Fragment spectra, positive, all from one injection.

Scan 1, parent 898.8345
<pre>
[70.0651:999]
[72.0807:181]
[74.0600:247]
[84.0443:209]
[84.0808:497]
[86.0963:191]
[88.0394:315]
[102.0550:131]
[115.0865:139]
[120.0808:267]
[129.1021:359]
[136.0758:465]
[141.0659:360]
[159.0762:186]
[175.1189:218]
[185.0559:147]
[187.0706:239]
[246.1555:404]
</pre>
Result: Fragments with one fitting formula: 159.0762 C6H11N2O3+, 141.0659 C6H9N2O2+, 136.0758 C8H10NO+, 129.1021 C6H13N2O+, 120.0808 C8H10N+, 115.0865 C5H11N2O+, 102.0550 C4H8NO2+, 88.0394 C3H6NO2+, 86.0963 C5H12N+, 84.0808 C5H10N+, 84.0443 C4H6NO+, 74.0600 C3H8NO+, 72.0807 C4H10N+, 70.0651 C4H8N+. Possible markers: 136.0758 (tyrosine immonium), 120.0808 (phenylalanine immonium), 86.0963 (leucine or isoleucine immonium). It comes off at 3.7 min.

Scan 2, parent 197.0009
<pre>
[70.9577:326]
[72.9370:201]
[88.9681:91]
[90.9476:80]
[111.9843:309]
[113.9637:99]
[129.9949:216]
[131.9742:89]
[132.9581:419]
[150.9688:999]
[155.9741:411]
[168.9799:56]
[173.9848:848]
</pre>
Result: Reads as inorganic or metal-containing ion. (p = 0.80). It comes off at 4.2 min.

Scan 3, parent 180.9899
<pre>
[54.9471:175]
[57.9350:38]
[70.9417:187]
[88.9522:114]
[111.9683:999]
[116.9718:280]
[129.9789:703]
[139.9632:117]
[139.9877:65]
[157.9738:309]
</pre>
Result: Reads as inorganic or metal-containing ion. (p = 0.80). It comes off at 4.2 min.

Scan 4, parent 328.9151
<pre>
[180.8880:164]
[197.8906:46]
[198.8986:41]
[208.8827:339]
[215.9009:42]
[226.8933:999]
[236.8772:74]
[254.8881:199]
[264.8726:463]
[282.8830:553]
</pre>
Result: Reads as inorganic or metal-containing ion. (p = 0.80). It comes off at 4.2 min.

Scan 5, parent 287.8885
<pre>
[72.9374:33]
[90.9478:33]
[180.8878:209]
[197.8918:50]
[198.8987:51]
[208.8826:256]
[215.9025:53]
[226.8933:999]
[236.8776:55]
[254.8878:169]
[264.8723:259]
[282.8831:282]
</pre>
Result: Reads as inorganic or metal-containing ion. (p = 0.80). It comes off at 4.2 min.

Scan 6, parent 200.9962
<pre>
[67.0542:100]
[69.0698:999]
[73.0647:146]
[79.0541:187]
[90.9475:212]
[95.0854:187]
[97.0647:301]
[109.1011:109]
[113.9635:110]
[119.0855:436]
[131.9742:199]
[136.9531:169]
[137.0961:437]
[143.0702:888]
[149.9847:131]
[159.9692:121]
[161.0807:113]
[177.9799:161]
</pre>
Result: Unassigned. It comes off at 4.2 min.

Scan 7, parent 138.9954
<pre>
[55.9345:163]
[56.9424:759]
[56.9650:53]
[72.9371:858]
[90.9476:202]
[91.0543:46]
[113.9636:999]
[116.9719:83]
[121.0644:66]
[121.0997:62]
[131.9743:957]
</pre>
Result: Reads as inorganic or metal-containing ion. (p = 0.80). It comes off at 4.3 min.

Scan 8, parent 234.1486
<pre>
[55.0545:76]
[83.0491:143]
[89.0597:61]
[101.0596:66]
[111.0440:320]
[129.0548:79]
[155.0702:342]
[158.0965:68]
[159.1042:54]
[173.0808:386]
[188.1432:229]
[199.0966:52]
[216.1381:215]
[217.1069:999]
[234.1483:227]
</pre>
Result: Composition C14H20NO2+; not identified further. A better scan would help confirm this. Much of the strong signal is not assigned to this ion. It comes off at 4.4 min.

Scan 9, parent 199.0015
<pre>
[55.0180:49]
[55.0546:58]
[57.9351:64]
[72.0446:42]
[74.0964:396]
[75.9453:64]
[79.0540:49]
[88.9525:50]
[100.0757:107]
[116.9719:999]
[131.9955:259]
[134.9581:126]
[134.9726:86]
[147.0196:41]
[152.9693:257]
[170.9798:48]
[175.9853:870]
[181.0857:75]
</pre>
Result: Reads as inorganic or metal-containing ion. (p = 0.80). It comes off at 4.5 min.

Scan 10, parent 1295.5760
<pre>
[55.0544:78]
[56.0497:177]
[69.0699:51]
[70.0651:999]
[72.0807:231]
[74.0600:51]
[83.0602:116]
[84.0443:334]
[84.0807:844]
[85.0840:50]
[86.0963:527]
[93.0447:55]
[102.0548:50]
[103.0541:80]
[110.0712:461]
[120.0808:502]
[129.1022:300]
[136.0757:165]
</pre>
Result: Fragments with one fitting formula: 136.0757 C8H10NO+, 129.1022 C6H13N2O+, 120.0808 C8H10N+, 110.0712 C5H8N3+, 103.0541 C8H7+, 93.0447 C5H5N2+, 86.0963 C5H12N+, 84.0807 C5H10N+, 84.0443 C4H6NO+, 83.0602 C4H7N2+, 74.0600 C3H8NO+, 72.0807 C4H10N+, 70.0651 C4H8N+, 69.0699 C5H9+, 56.0497 C3H6N+, 55.0544 C4H7+. Possible markers: 136.0757 (tyrosine immonium), 120.0808 (phenylalanine immonium), 110.0712 (histidine immonium). It comes off at 4.7 min.

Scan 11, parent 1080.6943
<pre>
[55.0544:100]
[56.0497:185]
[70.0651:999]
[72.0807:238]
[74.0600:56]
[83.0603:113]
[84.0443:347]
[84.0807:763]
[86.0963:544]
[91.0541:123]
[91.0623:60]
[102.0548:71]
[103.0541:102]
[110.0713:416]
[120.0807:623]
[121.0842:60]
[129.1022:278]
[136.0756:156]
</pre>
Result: Fragments with one fitting formula: 136.0756 C8H10NO+, 129.1022 C6H13N2O+, 120.0807 C8H10N+, 110.0713 C5H8N3+, 103.0541 C8H7+, 102.0548 C4H8NO2+, 91.0541 C7H7+, 86.0963 C5H12N+, 84.0807 C5H10N+, 84.0443 C4H6NO+, 83.0603 C4H7N2+, 74.0600 C3H8NO+, 72.0807 C4H10N+, 70.0651 C4H8N+, 56.0497 C3H6N+, 55.0544 C4H7+. Possible markers: 136.0756 (tyrosine immonium), 120.0807 (phenylalanine immonium), 110.0713 (histidine immonium). It comes off at 4.7 min.

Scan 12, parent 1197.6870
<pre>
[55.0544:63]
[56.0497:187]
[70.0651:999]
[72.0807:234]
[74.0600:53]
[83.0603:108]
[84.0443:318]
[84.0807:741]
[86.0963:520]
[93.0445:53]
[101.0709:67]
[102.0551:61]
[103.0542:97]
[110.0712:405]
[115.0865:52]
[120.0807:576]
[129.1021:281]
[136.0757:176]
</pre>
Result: Fragments with one fitting formula: 136.0757 C8H10NO+, 129.1021 C6H13N2O+, 120.0807 C8H10N+, 115.0865 C5H11N2O+, 110.0712 C5H8N3+, 103.0542 C8H7+, 102.0551 C4H8NO2+, 101.0709 C4H9N2O+, 93.0445 C5H5N2+, 86.0963 C5H12N+, 84.0807 C5H10N+, 84.0443 C4H6NO+, 83.0603 C4H7N2+, 74.0600 C3H8NO+, 72.0807 C4H10N+, 70.0651 C4H8N+, 56.0497 C3H6N+, 55.0544 C4H7+. Possible markers: 136.0757 (tyrosine immonium), 120.0807 (phenylalanine immonium), 110.0712 (histidine immonium). It comes off at 4.7 min.

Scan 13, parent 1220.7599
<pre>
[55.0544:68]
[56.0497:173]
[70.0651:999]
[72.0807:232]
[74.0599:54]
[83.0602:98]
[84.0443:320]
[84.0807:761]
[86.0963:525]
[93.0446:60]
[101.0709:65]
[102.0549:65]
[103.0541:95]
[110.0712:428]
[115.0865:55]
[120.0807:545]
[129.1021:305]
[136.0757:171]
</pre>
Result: Fragments with one fitting formula: 136.0757 C8H10NO+, 129.1021 C6H13N2O+, 120.0807 C8H10N+, 115.0865 C5H11N2O+, 110.0712 C5H8N3+, 103.0541 C8H7+, 102.0549 C4H8NO2+, 101.0709 C4H9N2O+, 93.0446 C5H5N2+, 86.0963 C5H12N+, 84.0807 C5H10N+, 84.0443 C4H6NO+, 83.0602 C4H7N2+, 74.0599 C3H8NO+, 72.0807 C4H10N+, 70.0651 C4H8N+, 56.0497 C3H6N+, 55.0544 C4H7+. Possible markers: 136.0757 (tyrosine immonium), 120.0807 (phenylalanine immonium), 110.0712 (histidine immonium). It comes off at 4.7 min.

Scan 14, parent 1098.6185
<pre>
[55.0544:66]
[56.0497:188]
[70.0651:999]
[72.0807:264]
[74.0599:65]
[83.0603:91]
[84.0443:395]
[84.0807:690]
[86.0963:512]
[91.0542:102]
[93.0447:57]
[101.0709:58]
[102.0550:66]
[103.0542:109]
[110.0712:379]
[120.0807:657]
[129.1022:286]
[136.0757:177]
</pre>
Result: Fragments with one fitting formula: 136.0757 C8H10NO+, 129.1022 C6H13N2O+, 120.0807 C8H10N+, 110.0712 C5H8N3+, 103.0542 C8H7+, 102.0550 C4H8NO2+, 101.0709 C4H9N2O+, 93.0447 C5H5N2+, 91.0542 C7H7+, 86.0963 C5H12N+, 84.0807 C5H10N+, 84.0443 C4H6NO+, 83.0603 C4H7N2+, 74.0599 C3H8NO+, 72.0807 C4H10N+, 70.0651 C4H8N+, 56.0497 C3H6N+, 55.0544 C4H7+. Possible markers: 136.0757 (tyrosine immonium), 120.0807 (phenylalanine immonium), 110.0712 (histidine immonium). It comes off at 4.7 min.

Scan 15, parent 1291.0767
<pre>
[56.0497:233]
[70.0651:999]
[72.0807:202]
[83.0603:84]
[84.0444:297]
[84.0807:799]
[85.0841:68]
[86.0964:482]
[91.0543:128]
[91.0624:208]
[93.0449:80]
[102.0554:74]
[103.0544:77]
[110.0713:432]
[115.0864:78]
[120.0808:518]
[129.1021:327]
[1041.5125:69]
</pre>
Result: Fragments with one fitting formula: 129.1021 C6H13N2O+, 120.0808 C8H10N+, 115.0864 C5H11N2O+, 110.0713 C5H8N3+, 103.0544 C8H7+, 102.0554 C4H8NO2+, 93.0449 C5H5N2+, 91.0543 C7H7+, 86.0964 C5H12N+, 84.0807 C5H10N+, 84.0444 C4H6NO+, 83.0603 C4H7N2+, 72.0807 C4H10N+, 70.0651 C4H8N+, 56.0497 C3H6N+. Possible markers: 120.0808 (phenylalanine immonium), 110.0713 (histidine immonium), 86.0964 (leucine or isoleucine immonium). It comes off at 4.7 min.

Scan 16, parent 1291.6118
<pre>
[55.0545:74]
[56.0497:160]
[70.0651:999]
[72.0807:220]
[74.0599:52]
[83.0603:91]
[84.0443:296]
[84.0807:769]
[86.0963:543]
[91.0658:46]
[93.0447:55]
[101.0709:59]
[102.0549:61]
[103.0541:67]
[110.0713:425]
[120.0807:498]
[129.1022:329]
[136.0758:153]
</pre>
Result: Fragments with one fitting formula: 136.0758 C8H10NO+, 129.1022 C6H13N2O+, 120.0807 C8H10N+, 110.0713 C5H8N3+, 103.0541 C8H7+, 102.0549 C4H8NO2+, 101.0709 C4H9N2O+, 93.0447 C5H5N2+, 86.0963 C5H12N+, 84.0807 C5H10N+, 84.0443 C4H6NO+, 83.0603 C4H7N2+, 74.0599 C3H8NO+, 72.0807 C4H10N+, 70.0651 C4H8N+, 56.0497 C3H6N+, 55.0545 C4H7+. Possible markers: 136.0758 (tyrosine immonium), 120.0807 (phenylalanine immonium), 110.0713 (histidine immonium). It comes off at 4.8 min.

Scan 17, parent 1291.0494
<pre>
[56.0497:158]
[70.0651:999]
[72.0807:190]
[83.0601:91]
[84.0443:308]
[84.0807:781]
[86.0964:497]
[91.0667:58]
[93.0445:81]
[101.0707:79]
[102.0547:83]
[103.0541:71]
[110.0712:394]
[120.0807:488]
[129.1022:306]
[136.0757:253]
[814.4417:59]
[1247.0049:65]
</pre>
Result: Fragments with one fitting formula: 136.0757 C8H10NO+, 129.1022 C6H13N2O+, 120.0807 C8H10N+, 110.0712 C5H8N3+, 103.0541 C8H7+, 102.0547 C4H8NO2+, 101.0707 C4H9N2O+, 93.0445 C5H5N2+, 86.0964 C5H12N+, 84.0807 C5H10N+, 84.0443 C4H6NO+, 83.0601 C4H7N2+, 72.0807 C4H10N+, 70.0651 C4H8N+, 56.0497 C3H6N+. Possible markers: 136.0757 (tyrosine immonium), 120.0807 (phenylalanine immonium), 110.0712 (histidine immonium). It comes off at 4.8 min.

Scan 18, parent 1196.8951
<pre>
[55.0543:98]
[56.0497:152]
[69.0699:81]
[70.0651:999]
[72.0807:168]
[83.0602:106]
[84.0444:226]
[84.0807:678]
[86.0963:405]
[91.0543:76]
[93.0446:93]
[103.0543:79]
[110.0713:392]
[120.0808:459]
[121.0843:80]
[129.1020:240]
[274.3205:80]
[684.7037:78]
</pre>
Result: Fragments with one fitting formula: 129.1020 C6H13N2O+, 120.0808 C8H10N+, 110.0713 C5H8N3+, 103.0543 C8H7+, 93.0446 C5H5N2+, 91.0543 C7H7+, 86.0963 C5H12N+, 84.0807 C5H10N+, 84.0444 C4H6NO+, 83.0602 C4H7N2+, 72.0807 C4H10N+, 70.0651 C4H8N+, 69.0699 C5H9+, 56.0497 C3H6N+, 55.0543 C4H7+. Possible markers: 120.0808 (phenylalanine immonium), 110.0713 (histidine immonium), 86.0963 (leucine or isoleucine immonium). It comes off at 4.8 min.

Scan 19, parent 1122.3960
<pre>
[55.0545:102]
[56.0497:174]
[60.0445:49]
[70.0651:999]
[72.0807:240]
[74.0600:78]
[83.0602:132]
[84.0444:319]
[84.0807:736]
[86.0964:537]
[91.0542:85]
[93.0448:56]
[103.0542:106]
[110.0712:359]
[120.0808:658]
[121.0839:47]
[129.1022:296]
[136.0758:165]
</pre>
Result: Fragments with one fitting formula: 136.0758 C8H10NO+, 129.1022 C6H13N2O+, 120.0808 C8H10N+, 110.0712 C5H8N3+, 103.0542 C8H7+, 93.0448 C5H5N2+, 91.0542 C7H7+, 86.0964 C5H12N+, 84.0807 C5H10N+, 84.0444 C4H6NO+, 83.0602 C4H7N2+, 74.0600 C3H8NO+, 72.0807 C4H10N+, 70.0651 C4H8N+, 56.0497 C3H6N+, 55.0545 C4H7+. Possible markers: 136.0758 (tyrosine immonium), 120.0808 (phenylalanine immonium), 110.0712 (histidine immonium). It comes off at 4.8 min.

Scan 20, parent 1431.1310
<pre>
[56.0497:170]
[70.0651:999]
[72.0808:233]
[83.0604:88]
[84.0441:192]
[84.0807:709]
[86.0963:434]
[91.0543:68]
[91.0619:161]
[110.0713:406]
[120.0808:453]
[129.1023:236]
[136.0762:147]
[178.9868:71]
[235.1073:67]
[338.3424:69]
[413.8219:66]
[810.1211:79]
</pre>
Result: Fragments with one fitting formula: 129.1023 C6H13N2O+, 120.0808 C8H10N+, 110.0713 C5H8N3+, 91.0543 C7H7+, 86.0963 C5H12N+, 84.0807 C5H10N+, 84.0441 C4H6NO+, 83.0604 C4H7N2+, 72.0808 C4H10N+, 70.0651 C4H8N+, 56.0497 C3H6N+. Possible markers: 120.0808 (phenylalanine immonium), 110.0713 (histidine immonium), 86.0963 (leucine or isoleucine immonium). It comes off at 4.9 min.

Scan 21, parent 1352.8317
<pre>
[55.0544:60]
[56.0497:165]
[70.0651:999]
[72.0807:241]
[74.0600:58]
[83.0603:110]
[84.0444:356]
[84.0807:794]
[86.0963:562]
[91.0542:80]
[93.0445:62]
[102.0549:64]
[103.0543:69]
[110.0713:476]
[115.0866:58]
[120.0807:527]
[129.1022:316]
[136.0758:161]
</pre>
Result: Fragments with one fitting formula: 136.0758 C8H10NO+, 129.1022 C6H13N2O+, 120.0807 C8H10N+, 115.0866 C5H11N2O+, 110.0713 C5H8N3+, 103.0543 C8H7+, 102.0549 C4H8NO2+, 93.0445 C5H5N2+, 91.0542 C7H7+, 86.0963 C5H12N+, 84.0807 C5H10N+, 84.0444 C4H6NO+, 83.0603 C4H7N2+, 74.0600 C3H8NO+, 72.0807 C4H10N+, 70.0651 C4H8N+, 56.0497 C3H6N+, 55.0544 C4H7+. Possible markers: 136.0758 (tyrosine immonium), 120.0807 (phenylalanine immonium), 110.0713 (histidine immonium). It comes off at 4.9 min.

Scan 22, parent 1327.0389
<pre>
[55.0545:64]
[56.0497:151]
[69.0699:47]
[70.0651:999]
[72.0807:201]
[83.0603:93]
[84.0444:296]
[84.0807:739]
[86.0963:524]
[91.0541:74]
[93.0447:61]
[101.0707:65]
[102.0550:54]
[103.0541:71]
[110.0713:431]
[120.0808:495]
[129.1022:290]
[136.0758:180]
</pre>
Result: Fragments with one fitting formula: 136.0758 C8H10NO+, 129.1022 C6H13N2O+, 120.0808 C8H10N+, 110.0713 C5H8N3+, 103.0541 C8H7+, 102.0550 C4H8NO2+, 101.0707 C4H9N2O+, 93.0447 C5H5N2+, 91.0541 C7H7+, 86.0963 C5H12N+, 84.0807 C5H10N+, 84.0444 C4H6NO+, 83.0603 C4H7N2+, 72.0807 C4H10N+, 70.0651 C4H8N+, 56.0497 C3H6N+, 55.0545 C4H7+. Possible markers: 136.0758 (tyrosine immonium), 120.0808 (phenylalanine immonium), 110.0713 (histidine immonium). It comes off at 4.9 min.

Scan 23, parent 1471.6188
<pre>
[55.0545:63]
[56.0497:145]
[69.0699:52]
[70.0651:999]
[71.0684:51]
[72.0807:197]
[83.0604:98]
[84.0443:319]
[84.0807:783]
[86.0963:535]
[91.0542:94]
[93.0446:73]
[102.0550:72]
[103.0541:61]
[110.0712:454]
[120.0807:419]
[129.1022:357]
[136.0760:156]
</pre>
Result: Fragments with one fitting formula: 136.0760 C8H10NO+, 129.1022 C6H13N2O+, 120.0807 C8H10N+, 110.0712 C5H8N3+, 103.0541 C8H7+, 102.0550 C4H8NO2+, 93.0446 C5H5N2+, 91.0542 C7H7+, 86.0963 C5H12N+, 84.0807 C5H10N+, 84.0443 C4H6NO+, 83.0604 C4H7N2+, 72.0807 C4H10N+, 70.0651 C4H8N+, 69.0699 C5H9+, 56.0497 C3H6N+, 55.0545 C4H7+. Possible markers: 136.0760 (tyrosine immonium), 120.0807 (phenylalanine immonium), 110.0712 (histidine immonium). It comes off at 4.9 min.

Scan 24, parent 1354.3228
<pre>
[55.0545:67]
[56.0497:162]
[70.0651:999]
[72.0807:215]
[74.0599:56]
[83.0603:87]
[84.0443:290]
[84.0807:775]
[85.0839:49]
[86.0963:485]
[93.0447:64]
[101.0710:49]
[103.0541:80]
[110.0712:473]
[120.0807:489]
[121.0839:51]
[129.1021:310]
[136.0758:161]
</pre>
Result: Fragments with one fitting formula: 136.0758 C8H10NO+, 129.1021 C6H13N2O+, 120.0807 C8H10N+, 110.0712 C5H8N3+, 103.0541 C8H7+, 93.0447 C5H5N2+, 86.0963 C5H12N+, 84.0807 C5H10N+, 84.0443 C4H6NO+, 83.0603 C4H7N2+, 74.0599 C3H8NO+, 72.0807 C4H10N+, 70.0651 C4H8N+, 56.0497 C3H6N+, 55.0545 C4H7+. Possible markers: 136.0758 (tyrosine immonium), 120.0807 (phenylalanine immonium), 110.0712 (histidine immonium). It comes off at 4.9 min.

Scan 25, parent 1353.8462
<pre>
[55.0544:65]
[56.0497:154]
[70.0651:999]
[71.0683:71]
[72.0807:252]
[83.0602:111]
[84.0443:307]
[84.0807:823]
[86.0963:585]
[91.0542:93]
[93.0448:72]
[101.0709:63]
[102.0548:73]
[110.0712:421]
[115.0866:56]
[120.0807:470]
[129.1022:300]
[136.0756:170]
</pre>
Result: Fragments with one fitting formula: 136.0756 C8H10NO+, 129.1022 C6H13N2O+, 120.0807 C8H10N+, 115.0866 C5H11N2O+, 110.0712 C5H8N3+, 102.0548 C4H8NO2+, 101.0709 C4H9N2O+, 93.0448 C5H5N2+, 91.0542 C7H7+, 86.0963 C5H12N+, 84.0807 C5H10N+, 84.0443 C4H6NO+, 83.0602 C4H7N2+, 72.0807 C4H10N+, 70.0651 C4H8N+, 56.0497 C3H6N+, 55.0544 C4H7+. Possible markers: 136.0756 (tyrosine immonium), 120.0807 (phenylalanine immonium), 110.0712 (histidine immonium). It comes off at 4.9 min.

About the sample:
Sample origin: Mus musculus
MS platform: Q Exactive
Study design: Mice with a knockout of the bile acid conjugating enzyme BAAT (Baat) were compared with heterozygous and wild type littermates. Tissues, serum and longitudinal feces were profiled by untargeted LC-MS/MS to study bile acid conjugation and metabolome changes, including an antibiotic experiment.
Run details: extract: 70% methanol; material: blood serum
Title: BAAT knockout mouse metabolome
Accession: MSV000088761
